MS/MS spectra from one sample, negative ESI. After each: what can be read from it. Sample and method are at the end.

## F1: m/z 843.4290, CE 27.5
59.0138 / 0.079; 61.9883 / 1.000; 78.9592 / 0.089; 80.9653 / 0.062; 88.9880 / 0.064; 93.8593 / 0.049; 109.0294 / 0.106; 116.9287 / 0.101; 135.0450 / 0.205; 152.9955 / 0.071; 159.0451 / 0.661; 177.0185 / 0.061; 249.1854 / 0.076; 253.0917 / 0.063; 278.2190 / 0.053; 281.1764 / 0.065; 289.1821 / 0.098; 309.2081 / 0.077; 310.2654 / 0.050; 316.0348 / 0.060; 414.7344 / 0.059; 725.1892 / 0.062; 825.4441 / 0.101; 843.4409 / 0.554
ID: Small ions: 109.0294 C6H5O2-, 59.0138 C2H3O2-.

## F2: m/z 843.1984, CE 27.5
71.0138 / 0.067 <C3H3O2->; 115.0037 / 0.149 <C4H3O4->; 119.0503 / 0.117 <C8H7O->; 133.0143 / 0.395 <C4H5O5->; 163.0400 / 0.118 <C9H7O3->; 297.0766 / 0.090 <C17H13O5->; 325.0711 / 0.039; 353.0666 / 0.215 <C19H13O7->; 383.0767 / 0.151; 391.1388 / 0.034; 443.0985 / 0.058 <C22H19O10->; 473.1095 / 0.037; 563.1404 / 1.000 <C26H27O14->; 564.1445 / 0.117; 595.2031 / 0.031
ID: Likely formula C39H40O21 ([M-H]-, ion C39H39O21-).

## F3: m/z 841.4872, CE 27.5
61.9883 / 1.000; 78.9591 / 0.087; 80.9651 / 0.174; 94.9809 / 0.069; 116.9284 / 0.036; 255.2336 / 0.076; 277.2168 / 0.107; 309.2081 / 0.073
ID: Best ion formula, uncertain: C44H74O13P-. Much of the strong signal is not assigned to this ion.

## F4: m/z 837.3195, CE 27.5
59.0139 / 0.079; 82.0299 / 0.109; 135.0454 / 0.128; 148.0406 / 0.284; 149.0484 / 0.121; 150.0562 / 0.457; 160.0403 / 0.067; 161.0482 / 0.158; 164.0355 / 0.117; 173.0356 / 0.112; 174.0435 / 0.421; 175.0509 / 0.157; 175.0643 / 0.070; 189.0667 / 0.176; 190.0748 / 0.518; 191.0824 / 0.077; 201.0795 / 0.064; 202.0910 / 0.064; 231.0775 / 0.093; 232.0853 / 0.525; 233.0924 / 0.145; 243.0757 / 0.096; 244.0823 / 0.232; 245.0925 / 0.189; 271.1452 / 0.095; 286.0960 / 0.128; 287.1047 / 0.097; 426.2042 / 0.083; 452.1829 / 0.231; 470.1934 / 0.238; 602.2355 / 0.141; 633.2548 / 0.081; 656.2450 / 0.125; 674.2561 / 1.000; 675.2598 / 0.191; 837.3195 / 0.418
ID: Small ions: 173.0356 C9H5N2O2-, 82.0299 C4H4NO-, 59.0139 C2H3O2-.

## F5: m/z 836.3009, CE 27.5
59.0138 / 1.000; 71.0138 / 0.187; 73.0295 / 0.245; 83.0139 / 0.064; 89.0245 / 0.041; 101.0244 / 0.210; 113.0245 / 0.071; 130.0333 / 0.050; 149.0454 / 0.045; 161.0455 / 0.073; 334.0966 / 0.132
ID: Small ions: 113.0245 C5H5O3-, 101.0244 C4H5O3-, 83.0139 C4H3O2-, 73.0295 C3H5O2-, 71.0138 C3H3O2-, 59.0138 C2H3O2-.

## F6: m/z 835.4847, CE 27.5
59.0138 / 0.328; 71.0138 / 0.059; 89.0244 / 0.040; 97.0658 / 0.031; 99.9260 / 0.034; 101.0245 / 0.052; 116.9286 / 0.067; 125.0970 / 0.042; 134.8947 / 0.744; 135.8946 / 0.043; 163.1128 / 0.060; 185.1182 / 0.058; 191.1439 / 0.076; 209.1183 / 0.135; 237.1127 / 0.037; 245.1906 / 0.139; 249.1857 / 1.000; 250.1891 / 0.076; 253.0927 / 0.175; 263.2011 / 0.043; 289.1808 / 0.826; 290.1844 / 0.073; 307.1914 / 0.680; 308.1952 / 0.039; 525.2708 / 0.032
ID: Small ions: 163.1128 C11H15O-, 101.0245 C4H5O3-, 71.0138 C3H3O2-, 59.0138 C2H3O2-.

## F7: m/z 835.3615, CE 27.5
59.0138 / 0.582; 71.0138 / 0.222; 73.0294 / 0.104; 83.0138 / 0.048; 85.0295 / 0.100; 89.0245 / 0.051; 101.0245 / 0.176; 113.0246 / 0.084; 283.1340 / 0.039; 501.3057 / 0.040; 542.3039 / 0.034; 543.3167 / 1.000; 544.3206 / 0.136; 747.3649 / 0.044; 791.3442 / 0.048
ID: Small ions: 113.0246 C5H5O3-, 101.0245 C4H5O3-, 89.0245 C3H5O3-, 85.0295 C4H5O2-, 73.0294 C3H5O2-, 71.0138 C3H3O2-, 59.0138 C2H3O2-.

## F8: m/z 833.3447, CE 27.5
59.0138 / 1.000 <C2H3O2->; 69.0346 / 0.033; 71.0138 / 0.499 <C3H3O2->; 72.9930 / 0.046 <C2HO3->; 73.0296 / 0.124 <C3H5O2->; 83.0138 / 0.054 <C4H3O2->; 85.0295 / 0.218 <C4H5O2->; 87.0085 / 0.059 <C3H3O3->; 89.0245 / 0.199 <C3H5O3->; 95.0138 / 0.054 <C5H3O2->; 96.9601 / 0.080; 97.0294 / 0.063 <C5H5O2->; 99.0085 / 0.037; 101.0244 / 0.325 <C4H5O3->; 107.0501 / 0.054 <C7H7O->; 111.0086 / 0.034; 113.0245 / 0.311 <C5H5O3->; 119.0348 / 0.068 <C4H7O4->; 125.0246 / 0.120 <C6H5O3->; 135.0452 / 0.309 <C8H7O2->; 143.0349 / 0.079 <C6H7O4->; 161.0452 / 0.060 <C6H9O5->; 179.0559 / 0.031; 289.1110 / 0.131; 373.1871 / 0.096 <C18H29O8->; 463.2707 / 0.039; 607.3132 / 0.158 <C32H47O11->; 625.3224 / 0.529; 626.3265 / 0.085; 643.3325 / 0.503; 644.3347 / 0.079; 661.3395 / 0.096; 685.3445 / 0.082 <C34H53O14->; 703.3536 / 0.084; 789.3222 / 0.068 <C36H53O19->
ID: Best ion formula, uncertain: C38H57O20-.

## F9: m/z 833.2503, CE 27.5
71.0138 / 0.108 <C3H3O2->; 115.0037 / 0.300 <C4H3O4->; 133.0143 / 1.000 <C4H5O5->; 135.0452 / 0.271 <C8H7O2->; 179.0349 / 0.252 <C9H7O4->; 295.0455 / 0.037
ID: Best ion formula, uncertain: C39H45O20-.

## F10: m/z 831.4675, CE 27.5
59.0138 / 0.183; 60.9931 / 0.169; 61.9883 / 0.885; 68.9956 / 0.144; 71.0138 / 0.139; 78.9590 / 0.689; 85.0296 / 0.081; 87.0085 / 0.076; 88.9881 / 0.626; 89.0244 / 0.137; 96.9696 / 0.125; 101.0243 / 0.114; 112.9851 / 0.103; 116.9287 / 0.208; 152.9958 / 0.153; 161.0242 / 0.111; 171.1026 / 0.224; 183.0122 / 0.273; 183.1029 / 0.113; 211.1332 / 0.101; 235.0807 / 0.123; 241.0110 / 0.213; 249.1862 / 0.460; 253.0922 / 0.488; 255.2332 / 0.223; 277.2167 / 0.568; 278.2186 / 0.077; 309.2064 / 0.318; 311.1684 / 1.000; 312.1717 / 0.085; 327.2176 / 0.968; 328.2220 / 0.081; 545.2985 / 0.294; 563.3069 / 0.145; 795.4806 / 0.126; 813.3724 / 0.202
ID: Small ions: 171.1026 C9H15O3-, 101.0243 C4H5O3-, 89.0244 C3H5O3-, 87.0085 C3H3O3-, 85.0296 C4H5O2-, 71.0138 C3H3O2-, 59.0138 C2H3O2-.

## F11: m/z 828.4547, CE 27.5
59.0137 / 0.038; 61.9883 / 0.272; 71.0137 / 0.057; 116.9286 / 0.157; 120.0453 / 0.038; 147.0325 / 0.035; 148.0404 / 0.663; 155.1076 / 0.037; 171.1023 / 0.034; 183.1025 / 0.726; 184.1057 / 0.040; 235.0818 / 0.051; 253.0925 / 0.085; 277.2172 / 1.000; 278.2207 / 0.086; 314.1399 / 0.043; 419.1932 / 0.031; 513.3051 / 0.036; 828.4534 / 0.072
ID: Small ions: 148.0404 C8H6NO2-, 71.0137 C3H3O2-.

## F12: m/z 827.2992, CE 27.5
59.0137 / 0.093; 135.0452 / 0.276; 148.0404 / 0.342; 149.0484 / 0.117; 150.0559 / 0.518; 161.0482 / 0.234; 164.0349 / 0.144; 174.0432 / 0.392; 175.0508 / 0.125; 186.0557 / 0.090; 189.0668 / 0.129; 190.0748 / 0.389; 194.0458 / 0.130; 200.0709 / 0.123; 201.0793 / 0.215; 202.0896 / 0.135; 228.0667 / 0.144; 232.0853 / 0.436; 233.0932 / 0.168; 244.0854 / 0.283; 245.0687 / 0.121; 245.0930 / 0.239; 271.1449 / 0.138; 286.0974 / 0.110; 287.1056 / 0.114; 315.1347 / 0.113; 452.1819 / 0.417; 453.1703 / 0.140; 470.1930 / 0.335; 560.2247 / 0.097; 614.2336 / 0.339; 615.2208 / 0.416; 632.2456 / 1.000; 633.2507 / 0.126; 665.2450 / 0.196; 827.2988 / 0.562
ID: Small ions: 150.0559 C8H8NO2-, 148.0404 C8H6NO2-, 59.0137 C2H3O2-.

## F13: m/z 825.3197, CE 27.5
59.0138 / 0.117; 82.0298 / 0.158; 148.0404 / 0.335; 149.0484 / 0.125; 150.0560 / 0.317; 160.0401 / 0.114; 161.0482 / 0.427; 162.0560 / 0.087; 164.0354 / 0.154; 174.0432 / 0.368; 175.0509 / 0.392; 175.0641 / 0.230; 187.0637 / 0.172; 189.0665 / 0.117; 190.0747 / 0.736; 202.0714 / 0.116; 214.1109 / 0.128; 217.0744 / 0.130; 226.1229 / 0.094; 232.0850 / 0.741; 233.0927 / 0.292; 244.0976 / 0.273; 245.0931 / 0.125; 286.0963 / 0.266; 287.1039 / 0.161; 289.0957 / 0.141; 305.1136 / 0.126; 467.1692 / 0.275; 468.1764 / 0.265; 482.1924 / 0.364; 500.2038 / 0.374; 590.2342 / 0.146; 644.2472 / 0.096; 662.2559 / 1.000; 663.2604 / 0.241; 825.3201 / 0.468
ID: Small ions: 164.0354 C8H6NO3-, 150.0560 C8H8NO2-, 148.0404 C8H6NO2-, 82.0298 C4H4NO-, 59.0138 C2H3O2-.

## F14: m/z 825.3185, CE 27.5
59.0138 / 0.251 <C2H3O2->; 71.0137 / 0.091 <C3H3O2->; 73.0295 / 0.043 <C3H5O2->; 91.0553 / 0.048 <C7H7->; 101.0244 / 0.071 <C4H5O3->; 107.0502 / 0.149 <C7H7O->; 108.0216 / 0.073; 113.0243 / 0.036; 124.0165 / 0.031; 135.0453 / 0.951 <C8H7O2->; 136.0483 / 0.032; 151.0398 / 0.048 <C8H7O3->; 232.0848 / 0.033; 277.1075 / 0.088; 321.0979 / 0.070 <C16H17O7->; 399.2009 / 0.070; 417.2133 / 0.226 <C20H33O9->; 459.2235 / 1.000 <C22H35O10->; 460.2267 / 0.096; 468.1770 / 0.033
ID: Best ion formula, uncertain: C39H53O19-.

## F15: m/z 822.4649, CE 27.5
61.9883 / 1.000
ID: Best ion formula, uncertain: C43H68NO14-. Class: Steroids and steroid derivatives.

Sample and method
Organism listed for the study: Adiantum capillus-veneris
Mass spectrometer: Q Exactive
Dataset: Reference metabolome of Adiantum capillus-veneris, several tissues, redundant spectra removed
